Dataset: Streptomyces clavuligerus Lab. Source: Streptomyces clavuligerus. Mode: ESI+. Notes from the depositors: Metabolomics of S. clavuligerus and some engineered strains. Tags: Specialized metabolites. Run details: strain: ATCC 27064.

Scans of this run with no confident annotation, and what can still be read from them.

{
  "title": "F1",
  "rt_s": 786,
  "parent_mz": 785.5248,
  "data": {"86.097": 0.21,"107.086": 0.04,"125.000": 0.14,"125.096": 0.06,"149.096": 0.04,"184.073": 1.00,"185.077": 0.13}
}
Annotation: Small ions: 125.096 C8H13O+, 86.097 C5H12N+. No formula scored well. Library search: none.

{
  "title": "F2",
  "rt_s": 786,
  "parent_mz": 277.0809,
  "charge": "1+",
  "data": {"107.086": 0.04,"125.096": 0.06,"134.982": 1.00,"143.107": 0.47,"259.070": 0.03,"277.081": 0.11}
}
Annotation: C9H19NaO6P+; most likely C9H19O6P as [M+Na]+. No structure assigned.
Assigned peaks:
277.081 precursor
143.107 C8H15O2+ (loss of CH4NaO4P)
134.982 CH5NaO4P+ (loss of C8H14O2)
125.096 C8H13O+ (loss of CH6NaO5P)

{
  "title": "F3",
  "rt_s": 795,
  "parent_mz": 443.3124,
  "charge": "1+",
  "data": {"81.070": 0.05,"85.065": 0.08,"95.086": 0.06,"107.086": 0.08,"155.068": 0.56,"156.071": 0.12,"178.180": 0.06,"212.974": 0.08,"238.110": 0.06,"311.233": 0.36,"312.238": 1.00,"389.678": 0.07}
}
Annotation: Small ions: 107.086 C8H11+, 95.086 C7H11+, 85.065 C5H9O+, 81.070 C6H9+. No formula scored well. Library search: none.

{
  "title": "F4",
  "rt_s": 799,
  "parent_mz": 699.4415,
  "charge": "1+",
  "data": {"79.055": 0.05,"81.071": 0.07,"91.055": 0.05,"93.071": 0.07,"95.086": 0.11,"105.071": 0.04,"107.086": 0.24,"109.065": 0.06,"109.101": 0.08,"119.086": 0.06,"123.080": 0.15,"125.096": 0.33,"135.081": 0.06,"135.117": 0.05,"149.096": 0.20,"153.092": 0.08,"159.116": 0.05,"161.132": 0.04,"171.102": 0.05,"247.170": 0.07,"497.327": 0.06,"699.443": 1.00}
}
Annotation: Small ions: 171.102 C9H15O3+, 153.092 C9H13O2+, 149.096 C10H13O+, 135.117 C10H15+, 135.081 C9H11O+, 125.096 C8H13O+, 123.080 C8H11O+, 119.086 C9H11+, 109.101 C8H13+, 109.065 C7H9O+, 107.086 C8H11+, 95.086 C7H11+, 93.071 C7H9+. Tentative formulas, best first: C48H59O4+, score 0.40. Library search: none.

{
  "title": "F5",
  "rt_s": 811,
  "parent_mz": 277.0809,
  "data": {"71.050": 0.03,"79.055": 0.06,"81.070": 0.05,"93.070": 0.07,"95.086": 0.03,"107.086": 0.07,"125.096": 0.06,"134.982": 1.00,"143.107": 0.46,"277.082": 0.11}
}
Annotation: C9H19NaO6P+; most likely C9H19O6P as [M+Na]+. No structure assigned.
Assigned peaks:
277.082 precursor
143.107 C8H15O2+ (loss of CH4NaO4P)
134.982 CH5NaO4P+ (loss of C8H14O2)
125.096 C8H13O+ (loss of CH6NaO5P)
107.086 C8H11+ (loss of CH8NaO6P)
93.070 C7H9+ (loss of C2H10NaO6P)
81.070 C6H9+ (loss of C3H10NaO6P)
79.055 C6H7+ (loss of C3H12NaO6P)

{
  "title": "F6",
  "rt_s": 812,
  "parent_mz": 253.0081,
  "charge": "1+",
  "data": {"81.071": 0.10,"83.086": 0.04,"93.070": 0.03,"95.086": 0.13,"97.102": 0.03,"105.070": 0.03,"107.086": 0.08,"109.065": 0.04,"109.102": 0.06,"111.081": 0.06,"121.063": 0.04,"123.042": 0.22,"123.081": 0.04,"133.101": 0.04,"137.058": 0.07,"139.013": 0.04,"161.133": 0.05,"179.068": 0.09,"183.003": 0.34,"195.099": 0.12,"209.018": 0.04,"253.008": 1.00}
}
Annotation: Tentative composition C8H10N2NaO2S2+.

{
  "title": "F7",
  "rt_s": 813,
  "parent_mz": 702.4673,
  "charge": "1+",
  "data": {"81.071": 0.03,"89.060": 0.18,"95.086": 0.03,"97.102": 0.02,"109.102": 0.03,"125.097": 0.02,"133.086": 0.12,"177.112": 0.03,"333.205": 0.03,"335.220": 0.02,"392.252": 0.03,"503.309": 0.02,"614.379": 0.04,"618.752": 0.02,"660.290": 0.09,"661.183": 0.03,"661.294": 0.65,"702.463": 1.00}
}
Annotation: Small ions: 133.086 C6H13O3+, 89.060 C4H9O2+. No formula scored well. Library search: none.

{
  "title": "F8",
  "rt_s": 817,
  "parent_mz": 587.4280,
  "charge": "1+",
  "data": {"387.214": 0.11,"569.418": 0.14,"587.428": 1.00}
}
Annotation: Tentative composition C34H60NaO6+.
Assigned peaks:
587.428 precursor
569.418 C34H58NaO5+ (loss of H2O)
387.214 C21H32NaO5+

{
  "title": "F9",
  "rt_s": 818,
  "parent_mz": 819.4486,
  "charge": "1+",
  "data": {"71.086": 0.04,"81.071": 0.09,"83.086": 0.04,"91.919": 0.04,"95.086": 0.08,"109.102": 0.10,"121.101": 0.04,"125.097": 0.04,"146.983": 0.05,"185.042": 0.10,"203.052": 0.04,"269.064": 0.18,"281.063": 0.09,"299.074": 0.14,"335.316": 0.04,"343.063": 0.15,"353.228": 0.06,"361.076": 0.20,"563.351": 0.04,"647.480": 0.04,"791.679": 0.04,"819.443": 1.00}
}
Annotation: Small ions: 125.097 C8H13O+, 121.101 C9H13+, 109.102 C8H13+, 95.086 C7H11+, 83.086 C6H11+. No formula scored well. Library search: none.

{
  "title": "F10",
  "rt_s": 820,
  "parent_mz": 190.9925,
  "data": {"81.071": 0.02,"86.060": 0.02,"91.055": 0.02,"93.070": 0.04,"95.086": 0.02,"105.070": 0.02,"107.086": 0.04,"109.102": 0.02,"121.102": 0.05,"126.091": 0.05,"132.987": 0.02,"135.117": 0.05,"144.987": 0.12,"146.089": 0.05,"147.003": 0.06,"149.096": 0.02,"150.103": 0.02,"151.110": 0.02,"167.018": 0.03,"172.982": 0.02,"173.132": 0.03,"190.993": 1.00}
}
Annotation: Neutral losses: H2O to 172.982, CO2 to 147.003, CH2O2 to 144.987. No formula scored well. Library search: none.

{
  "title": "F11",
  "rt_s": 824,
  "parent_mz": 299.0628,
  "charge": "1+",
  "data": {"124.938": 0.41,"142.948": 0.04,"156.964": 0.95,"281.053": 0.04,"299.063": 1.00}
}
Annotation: Likely inorganic or metal-containing ion.

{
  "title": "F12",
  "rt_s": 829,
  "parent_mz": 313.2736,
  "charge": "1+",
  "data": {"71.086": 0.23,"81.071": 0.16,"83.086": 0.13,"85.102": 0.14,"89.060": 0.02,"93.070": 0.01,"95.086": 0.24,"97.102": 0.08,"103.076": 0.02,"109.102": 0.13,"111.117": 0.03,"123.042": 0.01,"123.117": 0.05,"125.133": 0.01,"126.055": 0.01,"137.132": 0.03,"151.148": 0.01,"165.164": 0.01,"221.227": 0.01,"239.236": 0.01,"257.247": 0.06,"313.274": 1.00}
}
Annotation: Probably MG 16:0, C19H38O4, as [M+H-H2O]+.
Assigned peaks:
313.274 precursor
257.247 C16H33O2+ (loss of C3H4O)
239.236 C16H31O+ (loss of C3H6O2)
165.164 C12H21+ (loss of C7H16O3)
151.148 C11H19+ (loss of C8H18O3)
137.132 C10H17+ (loss of C9H20O3)
125.133 C9H17+ (loss of C10H20O3)
123.117 C9H15+ (loss of C10H22O3)
111.117 C8H15+
109.102 C8H13+
103.076 C5H11O2+
97.102 C7H13+
95.086 C7H11+
93.070 C7H9+
85.102 C6H13+
83.086 C6H11+
81.071 C6H9+
71.086 C5H11+

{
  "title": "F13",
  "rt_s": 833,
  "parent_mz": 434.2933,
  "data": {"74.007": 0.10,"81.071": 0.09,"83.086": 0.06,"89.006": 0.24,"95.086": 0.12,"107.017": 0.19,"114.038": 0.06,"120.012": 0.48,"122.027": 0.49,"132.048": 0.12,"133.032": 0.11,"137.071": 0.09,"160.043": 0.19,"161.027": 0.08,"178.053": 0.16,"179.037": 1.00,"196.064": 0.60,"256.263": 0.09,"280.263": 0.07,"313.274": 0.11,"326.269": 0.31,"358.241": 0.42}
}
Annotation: Tentatively CCCCCCCCCCCCCCCC(=O)NC(CSCC(O)CO)C(=O)O or a related isomer (C22H43NO5S, [M+H]+). Likely class: Carboxylic acids and derivatives.
Assigned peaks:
358.241 C19H36NO3S+ (loss of C3H8O2)
326.269 C19H36NO3+ (loss of C3H8O2S)
313.274 C19H37O3+ (loss of C3H7NO2S)
280.263 C18H34NO+ (loss of C4H10O4S)
256.263 C16H34NO+ (loss of C6H10O4S)
196.064 C6H14NO4S+
179.037 C6H11O4S+
178.053 C6H12NO3S+
161.027 C6H9O3S+
160.043 C6H10NO2S+
133.032 C5H9O2S+
132.048 C5H10NOS+
122.027 C3H8NO2S+
120.012 C3H6NO2S+
114.038 C5H8NS+
107.017 C3H7O2S+
95.086 C7H11+
89.006 C3H5OS+
83.086 C6H11+
81.071 C6H9+
74.007 C2H4NS+
Chance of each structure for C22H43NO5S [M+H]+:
0.32 CCCCCCCCCCCCCCCC(=O)NC(CSCC(O)CO)C(=O)O
0.09 CCCCCCCCCCCCCCCC(=O)NC(CSC(CO)CO)C(=O)O
0.59 none of these

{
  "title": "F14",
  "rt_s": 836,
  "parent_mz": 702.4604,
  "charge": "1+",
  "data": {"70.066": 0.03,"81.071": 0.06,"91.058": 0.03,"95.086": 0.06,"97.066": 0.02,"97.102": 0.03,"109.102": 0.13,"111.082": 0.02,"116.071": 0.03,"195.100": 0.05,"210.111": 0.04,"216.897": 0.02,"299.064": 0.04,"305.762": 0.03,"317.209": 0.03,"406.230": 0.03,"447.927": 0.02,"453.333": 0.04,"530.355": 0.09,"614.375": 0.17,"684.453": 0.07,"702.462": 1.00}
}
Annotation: Small ions: 116.071 C5H10NO2+, 109.102 C8H13+, 97.102 C7H13+, 95.086 C7H11+, 81.071 C6H9+. No formula scored well. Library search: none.

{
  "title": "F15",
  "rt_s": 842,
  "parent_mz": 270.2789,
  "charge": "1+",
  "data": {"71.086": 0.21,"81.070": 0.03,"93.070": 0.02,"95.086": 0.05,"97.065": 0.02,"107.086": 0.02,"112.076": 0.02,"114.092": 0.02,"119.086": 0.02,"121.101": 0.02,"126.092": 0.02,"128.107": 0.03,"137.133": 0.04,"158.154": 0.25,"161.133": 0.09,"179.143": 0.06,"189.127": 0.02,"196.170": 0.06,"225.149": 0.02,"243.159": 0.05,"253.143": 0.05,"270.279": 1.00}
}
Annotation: Tentative composition C17H36NO+.
Assigned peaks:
270.279 precursor
158.154 C9H20NO+ (loss of C8H16)
137.133 C10H17+ (loss of C7H19NO)
128.107 C7H14NO+ (loss of C10H22)
121.101 C9H13+ (loss of C8H23NO)
114.092 C6H12NO+ (loss of C11H24)
107.086 C8H11+ (loss of C9H25NO)
97.065 C6H9O+ (loss of C11H27N)
95.086 C7H11+ (loss of C10H25NO)
93.070 C7H9+ (loss of C10H27NO)
81.070 C6H9+ (loss of C11H27NO)
71.086 C5H11+ (loss of C12H25NO)

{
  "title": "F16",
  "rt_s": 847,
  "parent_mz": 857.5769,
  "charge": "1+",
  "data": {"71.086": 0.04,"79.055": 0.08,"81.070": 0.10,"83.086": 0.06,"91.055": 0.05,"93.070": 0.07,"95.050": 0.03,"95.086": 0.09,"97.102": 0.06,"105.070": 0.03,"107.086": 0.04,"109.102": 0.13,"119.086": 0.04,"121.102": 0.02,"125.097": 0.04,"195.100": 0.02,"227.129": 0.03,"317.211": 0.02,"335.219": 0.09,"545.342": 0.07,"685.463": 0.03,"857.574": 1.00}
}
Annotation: Small ions: 125.097 C8H13O+, 121.102 C9H13+, 119.086 C9H11+, 109.102 C8H13+, 105.070 C8H9+, 95.086 C7H11+, 95.050 C6H7O+, 93.070 C7H9+, 81.070 C6H9+. No formula scored well. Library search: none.

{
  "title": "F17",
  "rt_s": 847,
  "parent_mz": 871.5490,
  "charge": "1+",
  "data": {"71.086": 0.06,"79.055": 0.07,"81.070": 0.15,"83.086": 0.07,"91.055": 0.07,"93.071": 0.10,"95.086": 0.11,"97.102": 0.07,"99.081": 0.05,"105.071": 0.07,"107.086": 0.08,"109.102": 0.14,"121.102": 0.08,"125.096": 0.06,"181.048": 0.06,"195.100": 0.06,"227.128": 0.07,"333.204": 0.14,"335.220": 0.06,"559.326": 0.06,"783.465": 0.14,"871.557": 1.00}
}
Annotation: Small ions: 125.096 C8H13O+, 109.102 C8H13+, 107.086 C8H11+, 105.071 C8H9+, 99.081 C6H11O+, 97.102 C7H13+, 95.086 C7H11+, 93.071 C7H9+, 91.055 C7H7+, 83.086 C6H11+, 81.070 C6H9+, 79.055 C6H7+, 71.086 C5H11+. No formula scored well. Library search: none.

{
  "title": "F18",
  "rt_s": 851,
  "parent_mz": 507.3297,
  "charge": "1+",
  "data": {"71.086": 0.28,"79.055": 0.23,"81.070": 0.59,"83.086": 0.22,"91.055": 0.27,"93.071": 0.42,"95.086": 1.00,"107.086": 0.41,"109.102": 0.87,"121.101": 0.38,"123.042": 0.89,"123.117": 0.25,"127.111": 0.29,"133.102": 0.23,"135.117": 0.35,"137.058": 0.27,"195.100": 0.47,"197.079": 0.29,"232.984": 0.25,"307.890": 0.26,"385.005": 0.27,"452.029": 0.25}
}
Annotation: Small ions: 135.117 C10H15+, 133.102 C10H13+, 123.117 C9H15+, 121.101 C9H13+, 109.102 C8H13+, 107.086 C8H11+, 95.086 C7H11+, 93.071 C7H9+, 91.055 C7H7+, 83.086 C6H11+, 81.070 C6H9+, 79.055 C6H7+, 71.086 C5H11+. Tentative formulas, best first: C27H48NaO7+, score 0.15. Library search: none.

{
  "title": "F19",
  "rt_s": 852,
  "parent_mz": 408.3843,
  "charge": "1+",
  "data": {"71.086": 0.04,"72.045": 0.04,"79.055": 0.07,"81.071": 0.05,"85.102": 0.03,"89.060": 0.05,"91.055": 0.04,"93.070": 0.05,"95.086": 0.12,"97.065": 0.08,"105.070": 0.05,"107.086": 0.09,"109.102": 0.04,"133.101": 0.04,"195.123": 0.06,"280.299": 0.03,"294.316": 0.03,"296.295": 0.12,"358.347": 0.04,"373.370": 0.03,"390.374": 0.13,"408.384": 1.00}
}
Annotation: Neutral losses: H2O to 390.374. Small ions: 133.101 C10H13+, 109.102 C8H13+, 107.086 C8H11+, 105.070 C8H9+, 97.065 C6H9O+, 95.086 C7H11+, 93.070 C7H9+, 91.055 C7H7+, 89.060 C4H9O2+, 85.102 C6H13+, 81.071 C6H9+. No formula scored well. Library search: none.

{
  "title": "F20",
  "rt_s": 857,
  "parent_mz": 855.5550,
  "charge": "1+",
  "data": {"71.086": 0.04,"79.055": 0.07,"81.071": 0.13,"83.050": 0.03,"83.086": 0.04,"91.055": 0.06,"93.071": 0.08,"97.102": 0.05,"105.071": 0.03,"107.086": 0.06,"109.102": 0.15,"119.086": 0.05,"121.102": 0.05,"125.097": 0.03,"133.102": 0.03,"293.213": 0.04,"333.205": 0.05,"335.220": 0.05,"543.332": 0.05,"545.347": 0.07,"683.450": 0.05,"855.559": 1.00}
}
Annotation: Small ions: 125.097 C8H13O+, 119.086 C9H11+, 109.102 C8H13+, 107.086 C8H11+, 93.071 C7H9+, 81.071 C6H9+, 79.055 C6H7+. No formula scored well. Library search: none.

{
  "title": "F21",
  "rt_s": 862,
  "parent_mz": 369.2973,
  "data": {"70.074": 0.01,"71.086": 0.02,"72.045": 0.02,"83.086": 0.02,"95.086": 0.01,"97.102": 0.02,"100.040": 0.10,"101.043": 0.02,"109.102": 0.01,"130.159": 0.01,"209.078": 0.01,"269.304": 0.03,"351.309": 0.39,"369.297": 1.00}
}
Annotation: Composition C20H42NaO4+; not identified further. Another ion of the same compound would help confirm this.

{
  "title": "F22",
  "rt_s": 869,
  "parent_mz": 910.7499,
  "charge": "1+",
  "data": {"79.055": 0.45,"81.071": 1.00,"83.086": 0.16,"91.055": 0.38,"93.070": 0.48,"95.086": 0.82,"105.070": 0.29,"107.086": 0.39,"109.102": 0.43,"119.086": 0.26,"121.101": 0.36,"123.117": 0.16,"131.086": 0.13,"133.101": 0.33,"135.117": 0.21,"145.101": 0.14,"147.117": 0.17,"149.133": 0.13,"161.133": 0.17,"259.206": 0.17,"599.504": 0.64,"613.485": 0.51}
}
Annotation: Tentative composition C57H100NO7+.
Assigned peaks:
613.485 C39H65O5+
599.504 C39H67O4+
259.206 C18H27O+
161.133 C12H17+
149.133 C11H17+
147.117 C11H15+
145.101 C11H13+
135.117 C10H15+
133.101 C10H13+
131.086 C10H11+
123.117 C9H15+
121.101 C9H13+
119.086 C9H11+
109.102 C8H13+
107.086 C8H11+
105.070 C8H9+
95.086 C7H11+
93.070 C7H9+
91.055 C7H7+
83.086 C6H11+
81.071 C6H9+
79.055 C6H7+
